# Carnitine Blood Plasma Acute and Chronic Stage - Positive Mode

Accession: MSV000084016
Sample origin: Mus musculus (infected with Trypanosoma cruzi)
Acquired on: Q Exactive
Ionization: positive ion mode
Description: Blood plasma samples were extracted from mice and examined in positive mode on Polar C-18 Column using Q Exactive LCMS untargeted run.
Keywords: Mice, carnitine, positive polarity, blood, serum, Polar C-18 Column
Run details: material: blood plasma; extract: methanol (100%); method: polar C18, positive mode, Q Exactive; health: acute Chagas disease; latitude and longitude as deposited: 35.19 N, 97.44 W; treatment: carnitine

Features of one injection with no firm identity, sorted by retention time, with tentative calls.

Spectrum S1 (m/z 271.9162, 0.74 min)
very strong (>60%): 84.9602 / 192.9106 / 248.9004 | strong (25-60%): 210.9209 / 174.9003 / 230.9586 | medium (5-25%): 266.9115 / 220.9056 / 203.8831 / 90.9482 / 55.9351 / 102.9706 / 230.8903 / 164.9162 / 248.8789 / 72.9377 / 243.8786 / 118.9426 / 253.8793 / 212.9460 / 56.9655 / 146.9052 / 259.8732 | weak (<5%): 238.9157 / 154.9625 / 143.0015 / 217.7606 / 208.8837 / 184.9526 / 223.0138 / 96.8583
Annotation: Likely inorganic or metal-containing ion.

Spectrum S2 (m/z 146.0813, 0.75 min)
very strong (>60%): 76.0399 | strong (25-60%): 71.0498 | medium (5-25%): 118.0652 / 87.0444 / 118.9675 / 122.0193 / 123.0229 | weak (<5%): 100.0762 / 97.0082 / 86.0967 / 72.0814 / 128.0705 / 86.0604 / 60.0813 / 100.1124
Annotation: Tentatively N-Isobutyrylglycine, CC(C)C(=O)NCC(=O)O (C6H11NO3, [M+H]+). Class: Carboxylic acids and derivatives.
Possible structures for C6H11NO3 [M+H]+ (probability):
- N-Isobutyrylglycine, CC(C)C(=O)NCC(=O)O: 0.65
- N-butyrylglycine, CCCC(=O)NCC(=O)O: 0.11
- none of these: 0.24
Peak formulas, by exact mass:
- 71.0498 = C4H7O+
- 76.0399 = C2H6NO2+
- 87.0444 = C4H7O2+
- 100.0762 = C5H10NO+

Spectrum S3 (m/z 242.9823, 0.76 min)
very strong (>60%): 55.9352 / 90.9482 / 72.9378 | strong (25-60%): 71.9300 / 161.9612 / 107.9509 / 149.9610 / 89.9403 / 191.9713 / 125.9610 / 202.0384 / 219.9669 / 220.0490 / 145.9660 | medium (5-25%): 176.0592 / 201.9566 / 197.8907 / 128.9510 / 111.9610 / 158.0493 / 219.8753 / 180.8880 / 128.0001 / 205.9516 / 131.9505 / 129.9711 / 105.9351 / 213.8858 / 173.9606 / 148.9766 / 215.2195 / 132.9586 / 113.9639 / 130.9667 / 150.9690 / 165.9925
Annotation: Likely inorganic or metal-containing ion.

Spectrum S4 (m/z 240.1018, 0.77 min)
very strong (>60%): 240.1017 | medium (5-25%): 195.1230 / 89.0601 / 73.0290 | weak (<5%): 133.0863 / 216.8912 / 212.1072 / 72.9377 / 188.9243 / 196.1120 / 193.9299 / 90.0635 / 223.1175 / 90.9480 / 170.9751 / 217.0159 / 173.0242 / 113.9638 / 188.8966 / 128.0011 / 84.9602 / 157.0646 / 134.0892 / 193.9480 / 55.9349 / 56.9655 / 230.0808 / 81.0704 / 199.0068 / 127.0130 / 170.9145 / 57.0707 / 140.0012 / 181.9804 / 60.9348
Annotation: Ion formula probably C15H14NO2+. This spectrum alone may not be enough to confirm it.

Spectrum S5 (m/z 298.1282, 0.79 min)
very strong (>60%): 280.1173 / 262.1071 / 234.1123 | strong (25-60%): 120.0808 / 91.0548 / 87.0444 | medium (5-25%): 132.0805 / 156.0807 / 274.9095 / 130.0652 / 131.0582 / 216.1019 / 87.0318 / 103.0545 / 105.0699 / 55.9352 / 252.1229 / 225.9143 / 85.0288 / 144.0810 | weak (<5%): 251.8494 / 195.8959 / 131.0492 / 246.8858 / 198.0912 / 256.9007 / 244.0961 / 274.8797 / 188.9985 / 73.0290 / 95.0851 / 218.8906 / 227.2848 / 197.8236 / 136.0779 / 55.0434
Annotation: Likely formula C14H19NO6 ([M+H]+, ion C14H20NO6+). Class: Carboxylic acids and derivatives.
Possible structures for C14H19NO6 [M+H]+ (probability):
- O=C(O)C(Cc1ccccc1)NCC1(O)OCC(O)C1O: 0.24
- O=C(O)C(Cc1ccccc1)NCC(=O)C(O)C(O)CO: 0.19
- none of these: 0.57
Peak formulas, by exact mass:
- 85.0288 = C4H5O2+
- 87.0444 = C4H7O2+
- 91.0548 = C7H7+
- 103.0545 = C8H7+
- 105.0699 = C8H9+
- 120.0808 = C8H10N+
- 130.0652 = C9H8N+
- 131.0492 = C9H7O+
- 132.0805 = C9H10N+
- 144.0810 = C10H10N+
- 156.0807 = C11H10N+
- 198.0912 = C13H12NO+
- 216.1019 = C13H14NO2+
- 234.1123 = C13H16NO3+
- 252.1229 = C13H18NO4+
- 262.1071 = C14H16NO4+

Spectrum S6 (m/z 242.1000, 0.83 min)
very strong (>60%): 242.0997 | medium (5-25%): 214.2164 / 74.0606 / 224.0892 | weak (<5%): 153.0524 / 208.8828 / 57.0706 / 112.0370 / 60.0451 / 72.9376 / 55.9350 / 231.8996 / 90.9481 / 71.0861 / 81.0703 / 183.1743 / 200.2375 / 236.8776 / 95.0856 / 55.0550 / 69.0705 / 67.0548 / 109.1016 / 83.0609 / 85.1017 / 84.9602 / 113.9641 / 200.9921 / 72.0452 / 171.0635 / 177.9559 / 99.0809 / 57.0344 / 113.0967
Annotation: Composition C9H17NNaO5+; not identified further.
Peak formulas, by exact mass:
- 55.0550 = C4H7+
- 57.0706 = C4H9+
- 60.0451 = C2H6NO+
- 67.0548 = C5H7+
- 69.0705 = C5H9+
- 71.0861 = C5H11+
- 74.0606 = C3H8NO+
- 81.0703 = C6H9+
- 85.1017 = C6H13+
- 95.0856 = C7H11+
- 109.1016 = C8H13+
- 112.0370 = C3H7NNaO2+
- 153.0524 = C6H10NaO3+
- 224.0892 = C9H15NNaO4+
- 242.0997 = precursor

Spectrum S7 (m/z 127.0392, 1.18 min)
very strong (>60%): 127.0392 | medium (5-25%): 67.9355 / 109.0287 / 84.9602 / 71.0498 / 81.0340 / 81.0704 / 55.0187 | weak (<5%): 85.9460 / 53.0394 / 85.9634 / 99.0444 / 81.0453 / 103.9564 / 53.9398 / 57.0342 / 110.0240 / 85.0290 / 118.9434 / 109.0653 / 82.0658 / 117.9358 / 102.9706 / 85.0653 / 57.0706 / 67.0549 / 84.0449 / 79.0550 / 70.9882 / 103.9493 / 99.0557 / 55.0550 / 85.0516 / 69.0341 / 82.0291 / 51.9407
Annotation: Composition C6H7O3+; not identified further.

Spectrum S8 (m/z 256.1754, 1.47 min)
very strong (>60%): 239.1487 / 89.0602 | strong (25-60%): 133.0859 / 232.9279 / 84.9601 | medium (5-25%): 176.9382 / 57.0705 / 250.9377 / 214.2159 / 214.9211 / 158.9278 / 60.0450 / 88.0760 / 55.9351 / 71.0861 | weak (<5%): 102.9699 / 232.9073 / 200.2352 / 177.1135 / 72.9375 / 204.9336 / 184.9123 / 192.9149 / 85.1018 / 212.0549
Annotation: Likely pentaethylene glycol, OCCOCCOCCOCCOCCO or a close isomer (C10H22O6, [M+NH4]+).
Possible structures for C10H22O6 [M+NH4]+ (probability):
- pentaethylene glycol, OCCOCCOCCOCCOCCO: 0.38
- none of these: 0.62
Peak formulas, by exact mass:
- 57.0705 = C4H9+
- 71.0861 = C5H11+
- 89.0602 = C4H9O2+
- 133.0859 = C6H13O3+
- 177.1135 = C8H17O4+
- 239.1487 = C10H23O6+

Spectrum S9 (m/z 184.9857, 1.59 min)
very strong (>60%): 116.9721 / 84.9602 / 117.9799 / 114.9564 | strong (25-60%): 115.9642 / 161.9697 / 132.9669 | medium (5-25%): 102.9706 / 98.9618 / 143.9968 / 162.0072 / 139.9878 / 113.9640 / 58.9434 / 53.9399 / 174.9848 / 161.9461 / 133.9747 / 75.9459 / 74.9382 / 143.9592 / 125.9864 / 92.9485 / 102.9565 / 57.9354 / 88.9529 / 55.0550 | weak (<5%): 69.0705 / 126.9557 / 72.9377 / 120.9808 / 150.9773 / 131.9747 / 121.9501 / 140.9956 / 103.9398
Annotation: Likely inorganic or metal-containing ion.

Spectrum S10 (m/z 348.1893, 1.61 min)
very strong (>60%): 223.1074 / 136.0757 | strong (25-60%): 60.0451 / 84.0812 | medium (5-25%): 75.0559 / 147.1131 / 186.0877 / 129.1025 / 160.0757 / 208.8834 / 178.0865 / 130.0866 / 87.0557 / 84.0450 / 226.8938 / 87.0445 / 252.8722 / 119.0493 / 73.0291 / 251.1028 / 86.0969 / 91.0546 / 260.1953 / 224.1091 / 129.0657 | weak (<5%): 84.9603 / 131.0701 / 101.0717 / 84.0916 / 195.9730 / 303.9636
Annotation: Fragments with one fitting formula: 147.1131 C6H15N2O2+, 130.0866 C6H12NO2+, 129.1025 C6H13N2O+, 129.0657 C5H9N2O2+, 91.0546 C7H7+, 87.0557 C3H7N2O+, 87.0445 C4H7O2+, 86.0969 C5H12N+, 84.0812 C5H10N+, 84.0450 C4H6NO+, 75.0559 C2H7N2O+, 73.0291 C3H5O2+, 60.0451 C2H6NO+. Possible markers: 84.0812 (lysine or pipecolate immonium).

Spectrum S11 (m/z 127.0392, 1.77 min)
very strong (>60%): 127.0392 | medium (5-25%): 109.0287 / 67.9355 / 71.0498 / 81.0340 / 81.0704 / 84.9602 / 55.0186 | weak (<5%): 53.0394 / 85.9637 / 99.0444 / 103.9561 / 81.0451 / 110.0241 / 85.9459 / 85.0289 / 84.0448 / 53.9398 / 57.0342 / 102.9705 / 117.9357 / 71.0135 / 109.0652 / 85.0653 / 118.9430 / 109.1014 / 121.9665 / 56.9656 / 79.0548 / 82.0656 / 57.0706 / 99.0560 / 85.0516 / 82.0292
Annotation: Composition C6H7O3+; not identified further.

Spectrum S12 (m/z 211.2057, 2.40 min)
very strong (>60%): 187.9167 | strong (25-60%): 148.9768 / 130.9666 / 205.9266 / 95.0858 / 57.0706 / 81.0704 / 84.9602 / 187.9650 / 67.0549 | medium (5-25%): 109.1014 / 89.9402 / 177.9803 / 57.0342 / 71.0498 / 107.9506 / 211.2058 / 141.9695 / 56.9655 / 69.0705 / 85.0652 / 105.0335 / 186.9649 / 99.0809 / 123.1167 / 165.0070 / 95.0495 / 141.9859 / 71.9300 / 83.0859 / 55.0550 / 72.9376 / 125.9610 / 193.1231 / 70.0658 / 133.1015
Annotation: Likely formula C14H26O ([M+H]+, ion C14H27O+). Some main peaks are unassigned, so the spectrum may be mixed.

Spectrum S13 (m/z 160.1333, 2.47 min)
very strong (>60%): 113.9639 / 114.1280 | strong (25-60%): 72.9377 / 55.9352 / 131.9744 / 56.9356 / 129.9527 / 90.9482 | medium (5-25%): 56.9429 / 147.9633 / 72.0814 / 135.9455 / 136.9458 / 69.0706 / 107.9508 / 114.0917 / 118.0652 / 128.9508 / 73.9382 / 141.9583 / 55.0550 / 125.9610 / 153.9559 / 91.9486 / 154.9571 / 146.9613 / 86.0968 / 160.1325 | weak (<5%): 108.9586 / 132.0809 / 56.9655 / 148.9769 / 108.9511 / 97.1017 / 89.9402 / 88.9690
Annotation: Composition C8H18NO2+; not identified further. Some main peaks are unassigned, so the spectrum may be mixed.

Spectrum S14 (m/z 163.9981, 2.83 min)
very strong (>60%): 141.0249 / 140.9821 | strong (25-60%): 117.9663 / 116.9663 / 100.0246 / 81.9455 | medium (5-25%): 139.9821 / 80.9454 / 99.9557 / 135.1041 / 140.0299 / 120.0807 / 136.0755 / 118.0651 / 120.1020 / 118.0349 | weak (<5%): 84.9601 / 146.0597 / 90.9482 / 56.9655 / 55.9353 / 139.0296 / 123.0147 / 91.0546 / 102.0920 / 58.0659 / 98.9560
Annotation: Likely inorganic or metal-containing ion.

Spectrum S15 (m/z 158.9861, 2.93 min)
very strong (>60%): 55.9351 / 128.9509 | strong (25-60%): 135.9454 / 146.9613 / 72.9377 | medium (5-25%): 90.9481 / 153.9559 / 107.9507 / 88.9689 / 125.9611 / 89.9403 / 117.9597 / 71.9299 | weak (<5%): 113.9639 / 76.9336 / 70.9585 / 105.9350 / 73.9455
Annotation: Likely inorganic or metal-containing ion.

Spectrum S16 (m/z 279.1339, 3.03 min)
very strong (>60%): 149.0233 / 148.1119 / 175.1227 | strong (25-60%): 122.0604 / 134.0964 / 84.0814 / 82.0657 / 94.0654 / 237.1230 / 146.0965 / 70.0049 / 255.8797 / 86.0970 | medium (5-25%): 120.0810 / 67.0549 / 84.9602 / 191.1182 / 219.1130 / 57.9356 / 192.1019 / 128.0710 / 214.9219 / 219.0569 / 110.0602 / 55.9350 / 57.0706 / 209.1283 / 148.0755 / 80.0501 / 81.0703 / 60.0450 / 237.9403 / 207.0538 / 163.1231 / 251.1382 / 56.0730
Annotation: Tentative formulas, best first: C14H19N2O4+ (88% of fragment height). The first would be C14H18N2O4 as [M+H]+. Assuming C14H19N2O4+: fragments: 237.1230 C12H17N2O3+, 219.1130 C12H15N2O2+, 209.1283 C11H17N2O2+, 192.1019 C11H14NO2+, 191.1182 C11H15N2O+, 175.1227 C11H15N2+, 163.1231 C10H15N2+, 149.0233 C8H5O3+, 148.1119 C10H14N+, 148.0755 C9H10NO+, 146.0965 C10H12N+, 134.0964 C9H12N+, 128.0710 C6H10NO2+, 122.0604 C7H8NO+, 120.0810 C8H10N+, 110.0602 C6H8NO+, 94.0654 C6H8N+, 86.0970 C5H12N+, 84.0814 C5H10N+, 82.0657 C5H8N+, 81.0703 C6H9+, 80.0501 C5H6N+, 67.0549 C5H7+, 60.0450 C2H6NO+, 57.0706 C4H9+. Mass differences fit C2H2O to 237.1230, C2H4O2 to 219.1130.
